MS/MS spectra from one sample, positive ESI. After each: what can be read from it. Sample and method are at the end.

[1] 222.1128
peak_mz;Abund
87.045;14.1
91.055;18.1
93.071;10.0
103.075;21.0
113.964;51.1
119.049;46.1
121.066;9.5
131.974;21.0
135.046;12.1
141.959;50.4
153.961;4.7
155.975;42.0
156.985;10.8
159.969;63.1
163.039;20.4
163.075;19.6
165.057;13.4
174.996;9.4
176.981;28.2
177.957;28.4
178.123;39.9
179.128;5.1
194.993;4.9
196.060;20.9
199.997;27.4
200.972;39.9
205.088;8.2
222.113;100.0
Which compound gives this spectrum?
The ion is C12H16NO3+. This scan alone may not settle the call. Much of the strong signal is not assigned to this ion. Retention time: 142 s.

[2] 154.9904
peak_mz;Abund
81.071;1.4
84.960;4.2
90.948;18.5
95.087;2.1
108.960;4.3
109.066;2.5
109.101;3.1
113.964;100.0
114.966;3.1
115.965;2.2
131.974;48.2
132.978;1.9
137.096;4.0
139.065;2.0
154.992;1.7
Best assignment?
Reads as iron adduct ion (FeC4H7N2O+). Confidence 0.92. Retention time: 143 s.

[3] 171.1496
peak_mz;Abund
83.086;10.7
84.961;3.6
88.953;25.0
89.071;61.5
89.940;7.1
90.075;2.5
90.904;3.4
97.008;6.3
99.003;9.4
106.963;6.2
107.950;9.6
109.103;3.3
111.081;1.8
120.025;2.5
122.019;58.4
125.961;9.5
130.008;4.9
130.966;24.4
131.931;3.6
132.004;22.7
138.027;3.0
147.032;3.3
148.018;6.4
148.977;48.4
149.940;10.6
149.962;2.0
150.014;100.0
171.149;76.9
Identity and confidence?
Best ion formula, uncertain: C9H19N2O+. This spectrum alone may not be enough to confirm it. Much of the strong signal is not assigned to this ion. Retention time: 137 s.

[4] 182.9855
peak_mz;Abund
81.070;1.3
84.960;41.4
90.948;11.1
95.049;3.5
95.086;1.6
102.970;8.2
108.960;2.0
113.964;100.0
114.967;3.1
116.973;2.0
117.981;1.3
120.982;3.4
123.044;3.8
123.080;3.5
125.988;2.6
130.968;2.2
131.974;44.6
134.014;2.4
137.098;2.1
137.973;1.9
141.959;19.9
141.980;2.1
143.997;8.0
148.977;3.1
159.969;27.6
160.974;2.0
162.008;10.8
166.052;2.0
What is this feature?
Likely inorganic or metal-containing ion. Confidence 0.80. Retention time: 147 s.

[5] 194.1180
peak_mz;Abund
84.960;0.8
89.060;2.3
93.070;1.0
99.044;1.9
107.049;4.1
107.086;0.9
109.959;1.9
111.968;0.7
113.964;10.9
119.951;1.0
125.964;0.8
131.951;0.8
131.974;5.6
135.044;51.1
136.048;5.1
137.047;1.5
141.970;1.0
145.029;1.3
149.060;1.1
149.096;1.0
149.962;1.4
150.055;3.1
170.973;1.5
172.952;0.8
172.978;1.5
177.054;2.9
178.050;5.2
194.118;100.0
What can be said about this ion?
Best ion formula, uncertain: C11H16NO2+. Confidence 0.79. Retention time: 150 s.
Peak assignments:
  107.049: C7H7O+ loss of C4H9NO
  135.044: C8H7O2+ loss of C3H9N
  150.055: C8H8NO2+ loss of C3H8
  194.118: precursor

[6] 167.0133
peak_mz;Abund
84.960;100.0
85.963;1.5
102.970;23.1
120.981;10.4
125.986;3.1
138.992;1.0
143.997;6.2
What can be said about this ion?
Likely inorganic or metal-containing ion. Confidence 0.80. Retention time: 150 s.

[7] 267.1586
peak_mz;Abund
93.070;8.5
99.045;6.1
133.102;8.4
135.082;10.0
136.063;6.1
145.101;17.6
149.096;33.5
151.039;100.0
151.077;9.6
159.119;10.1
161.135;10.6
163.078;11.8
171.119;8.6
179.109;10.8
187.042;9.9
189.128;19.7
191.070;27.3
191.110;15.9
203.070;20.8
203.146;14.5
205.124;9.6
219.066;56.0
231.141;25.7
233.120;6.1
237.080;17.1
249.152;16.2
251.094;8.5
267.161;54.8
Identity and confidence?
Best ion formula, uncertain: C15H23O4+. Retention time: 137 s.

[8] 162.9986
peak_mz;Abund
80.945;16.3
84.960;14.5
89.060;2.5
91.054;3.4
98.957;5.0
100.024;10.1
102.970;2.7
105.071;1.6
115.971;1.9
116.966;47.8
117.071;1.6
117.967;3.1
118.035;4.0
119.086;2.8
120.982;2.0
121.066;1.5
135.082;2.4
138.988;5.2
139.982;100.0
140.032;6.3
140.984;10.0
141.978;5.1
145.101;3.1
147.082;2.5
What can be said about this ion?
Likely inorganic or metal-containing ion. Confidence 0.80. Retention time: 148 s.

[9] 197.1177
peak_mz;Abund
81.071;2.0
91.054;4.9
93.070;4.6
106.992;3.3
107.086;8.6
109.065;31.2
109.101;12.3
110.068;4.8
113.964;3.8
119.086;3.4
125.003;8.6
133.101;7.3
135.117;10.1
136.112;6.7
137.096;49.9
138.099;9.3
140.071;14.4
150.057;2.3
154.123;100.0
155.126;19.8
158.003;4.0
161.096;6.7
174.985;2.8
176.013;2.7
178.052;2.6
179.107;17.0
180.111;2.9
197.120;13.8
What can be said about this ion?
Likely formula C11H16O3 ([M+H]+, ion C11H17O3+). Retention time: 140 s.

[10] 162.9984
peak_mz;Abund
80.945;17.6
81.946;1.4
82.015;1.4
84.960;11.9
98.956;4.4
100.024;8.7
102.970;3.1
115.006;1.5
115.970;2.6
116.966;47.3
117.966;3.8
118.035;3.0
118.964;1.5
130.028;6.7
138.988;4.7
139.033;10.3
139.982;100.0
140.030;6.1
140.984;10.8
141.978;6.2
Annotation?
Likely inorganic or metal-containing ion. Confidence 0.80. Retention time: 140 s.

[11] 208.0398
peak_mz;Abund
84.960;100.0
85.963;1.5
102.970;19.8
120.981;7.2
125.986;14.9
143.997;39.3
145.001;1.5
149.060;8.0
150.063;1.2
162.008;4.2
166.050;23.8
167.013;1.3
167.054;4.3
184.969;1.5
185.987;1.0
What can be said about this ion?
Reads as calcium adduct ion (CaC7H10N3O2+). Confidence 0.80. Retention time: 153 s.

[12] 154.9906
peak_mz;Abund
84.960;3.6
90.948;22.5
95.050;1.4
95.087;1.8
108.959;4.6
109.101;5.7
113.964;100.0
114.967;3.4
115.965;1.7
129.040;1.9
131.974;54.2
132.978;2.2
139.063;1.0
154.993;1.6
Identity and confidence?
Likely inorganic or metal-containing ion. Confidence 0.80. Retention time: 149 s.

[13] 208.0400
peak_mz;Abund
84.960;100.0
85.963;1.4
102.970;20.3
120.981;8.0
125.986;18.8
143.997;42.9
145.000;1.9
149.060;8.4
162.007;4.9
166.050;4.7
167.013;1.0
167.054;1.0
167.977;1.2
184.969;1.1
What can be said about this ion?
Reads as calcium adduct ion (CaC7H10N3O2+). Confidence 0.80. Retention time: 146 s.

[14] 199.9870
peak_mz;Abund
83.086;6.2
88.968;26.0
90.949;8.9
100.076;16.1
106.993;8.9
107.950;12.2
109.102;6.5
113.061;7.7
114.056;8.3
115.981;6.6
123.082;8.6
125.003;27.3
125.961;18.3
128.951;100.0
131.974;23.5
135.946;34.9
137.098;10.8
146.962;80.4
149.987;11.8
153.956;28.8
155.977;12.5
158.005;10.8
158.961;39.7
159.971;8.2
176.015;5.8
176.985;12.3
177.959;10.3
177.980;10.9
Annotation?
Likely inorganic or metal-containing ion. Confidence 0.80. Retention time: 149 s.

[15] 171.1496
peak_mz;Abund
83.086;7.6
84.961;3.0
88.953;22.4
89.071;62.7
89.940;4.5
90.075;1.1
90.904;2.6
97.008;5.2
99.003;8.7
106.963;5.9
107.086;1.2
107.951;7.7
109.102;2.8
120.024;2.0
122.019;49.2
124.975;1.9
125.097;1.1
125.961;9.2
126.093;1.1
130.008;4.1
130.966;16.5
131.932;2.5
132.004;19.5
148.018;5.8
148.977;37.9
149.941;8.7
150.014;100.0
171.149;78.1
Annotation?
Best ion formula, uncertain: C9H19N2O+. Another ion of the same compound would help confirm this. Much of the strong signal is not assigned to this ion. Retention time: 149 s.

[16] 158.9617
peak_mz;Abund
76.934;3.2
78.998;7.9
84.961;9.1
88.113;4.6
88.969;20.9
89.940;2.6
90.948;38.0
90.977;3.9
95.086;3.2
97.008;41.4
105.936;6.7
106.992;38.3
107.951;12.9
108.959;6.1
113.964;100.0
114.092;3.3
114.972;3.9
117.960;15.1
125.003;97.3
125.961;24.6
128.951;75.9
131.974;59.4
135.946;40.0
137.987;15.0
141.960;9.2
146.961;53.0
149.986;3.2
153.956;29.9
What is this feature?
Likely inorganic or metal-containing ion. Confidence 0.80. Retention time: 147 s.

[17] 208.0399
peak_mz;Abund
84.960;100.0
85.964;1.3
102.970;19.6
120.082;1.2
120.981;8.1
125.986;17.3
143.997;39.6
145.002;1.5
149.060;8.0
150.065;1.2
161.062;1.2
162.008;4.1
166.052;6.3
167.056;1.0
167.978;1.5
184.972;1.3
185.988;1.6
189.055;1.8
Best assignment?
Reads as calcium adduct ion (CaC7H10N3O2+). Confidence 0.80. Retention time: 140 s.

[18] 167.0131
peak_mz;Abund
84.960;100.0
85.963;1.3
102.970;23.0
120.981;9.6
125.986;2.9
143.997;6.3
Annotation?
Likely inorganic or metal-containing ion. Confidence 0.80. Retention time: 144 s.

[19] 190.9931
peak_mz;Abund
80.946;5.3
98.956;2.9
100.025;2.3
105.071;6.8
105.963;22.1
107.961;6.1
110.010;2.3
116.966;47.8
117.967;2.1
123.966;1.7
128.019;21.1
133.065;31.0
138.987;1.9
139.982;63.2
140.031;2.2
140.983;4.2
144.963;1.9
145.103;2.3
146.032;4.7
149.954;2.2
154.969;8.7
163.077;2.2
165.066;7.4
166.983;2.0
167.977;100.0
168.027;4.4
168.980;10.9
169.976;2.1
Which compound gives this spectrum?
Likely inorganic or metal-containing ion. Confidence 0.80. Retention time: 142 s.

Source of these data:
Species: Zea mays
Mass spectrometer: Q-Exactive
Preparation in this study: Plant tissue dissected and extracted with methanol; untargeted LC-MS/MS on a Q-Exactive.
Material: corn plant tissue
Treatment: untreated control
Extract: methanol
Dataset: Corn-Bacillus Interaction V
